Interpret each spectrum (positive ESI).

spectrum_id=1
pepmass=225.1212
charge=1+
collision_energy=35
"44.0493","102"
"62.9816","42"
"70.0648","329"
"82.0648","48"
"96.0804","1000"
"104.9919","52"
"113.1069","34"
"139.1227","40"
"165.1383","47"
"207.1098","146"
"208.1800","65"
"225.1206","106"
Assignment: [M+Na]+ of C9H18N2O3; best candidate, uncertain: N-Acetylisoputreanine, CC(=O)NCCCNCCCC(=O)O. This ion alone may not settle the call. Retention time: 467 s.
Fragment ions: 44.0493 = C2H6N+ | 70.0648 = C4H8N+ | 82.0648 = C5H8N+ | 96.0804 = C6H10N+ | 139.1227 = C8H15N2+ loss of CH3NaO3 | 207.1098 = C9H16N2NaO2+ loss of H2O | 225.1206 = C9H18N2NaO3+ precursor

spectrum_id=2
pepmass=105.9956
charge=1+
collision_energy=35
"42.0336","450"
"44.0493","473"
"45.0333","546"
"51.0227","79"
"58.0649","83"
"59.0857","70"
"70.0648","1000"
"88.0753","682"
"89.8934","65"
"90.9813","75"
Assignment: By mass alone: 42.0336 C2H4N+. Retention time: 467 s.

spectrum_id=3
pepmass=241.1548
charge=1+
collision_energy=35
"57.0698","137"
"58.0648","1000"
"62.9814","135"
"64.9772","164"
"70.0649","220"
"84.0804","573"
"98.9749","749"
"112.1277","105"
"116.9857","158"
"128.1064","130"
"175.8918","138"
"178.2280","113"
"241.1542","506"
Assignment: Ion formula probably C12H21N2O3+. Retention time: 470 s.
Fragment ions: 57.0698 = C4H9+ | 58.0648 = C3H8N+ | 70.0649 = C4H8N+ | 84.0804 = C5H10N+ | 128.1064 = C7H14NO+ | 241.1542 = C12H21N2O3+ precursor
Structure candidates for C12H21N2O3 [M]+, most likely first: N,N-dimethyl-prolyl-proline, C[N+]1(C)CCCC1C(=O)N1CCCC1C(=O)O (0.17) | none of these (0.83)

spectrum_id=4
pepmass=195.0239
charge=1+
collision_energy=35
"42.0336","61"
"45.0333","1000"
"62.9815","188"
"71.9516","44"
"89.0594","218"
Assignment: Formula candidates: C6H12O3PS+ (score 0.37, explains 60%). By mass alone: 42.0336 C2H4N+. The spectrum may be mixed. Retention time: 472 s.

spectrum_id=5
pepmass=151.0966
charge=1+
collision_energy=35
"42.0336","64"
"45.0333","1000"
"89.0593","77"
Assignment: Likely Triethylene glycol, OCCOCCOCCO (C6H14O4, [M+H]+). Retention time: 472 s.
Fragment ions: 45.0333 = C2H5O+ | 89.0593 = C4H9O2+ (piece *CCOCCO)
Structure candidates for C6H14O4 [M+H]+, most likely first: Triethylene glycol, OCCOCCOCCO (0.77) | none of these (0.23)

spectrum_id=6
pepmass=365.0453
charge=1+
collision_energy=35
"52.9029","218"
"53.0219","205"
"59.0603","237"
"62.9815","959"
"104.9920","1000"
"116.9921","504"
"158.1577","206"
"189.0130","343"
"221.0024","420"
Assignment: Losses from the precursor: C6H8O6 to 189.0130. By mass alone: 59.0603 C2H7N2+. Retention time: 474 s.

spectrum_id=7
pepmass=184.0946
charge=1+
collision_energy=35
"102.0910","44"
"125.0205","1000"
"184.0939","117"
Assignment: Ion formula probably C7H15NNaO3+. Retention time: 474 s.
Fragment ions: 102.0910 = C5H12NO+ loss of C2H3NaO2 | 125.0205 = C4H6NaO3+ loss of C3H9N | 184.0939 = C7H15NNaO3+ precursor

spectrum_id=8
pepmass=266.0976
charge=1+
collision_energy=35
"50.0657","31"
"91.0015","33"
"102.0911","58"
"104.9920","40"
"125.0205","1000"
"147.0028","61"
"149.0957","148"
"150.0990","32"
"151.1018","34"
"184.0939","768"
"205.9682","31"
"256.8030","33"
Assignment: Unknown. Retention time: 476 s.

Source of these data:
Organism or sample type: Homo sapiens
Mass spectrometer: Thermo Orbitrap Fusion Lumos Tribrid
Study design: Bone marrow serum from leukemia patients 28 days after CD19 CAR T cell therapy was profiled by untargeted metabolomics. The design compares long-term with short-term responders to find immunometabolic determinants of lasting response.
This injection: clinical group: leukemia, short-term responder to CD19 CAR T therapy; treatment: CD19 CAR T cell therapy; method: HILIC positive; time: day 28 after CAR T infusion; material: bone marrow serum
Data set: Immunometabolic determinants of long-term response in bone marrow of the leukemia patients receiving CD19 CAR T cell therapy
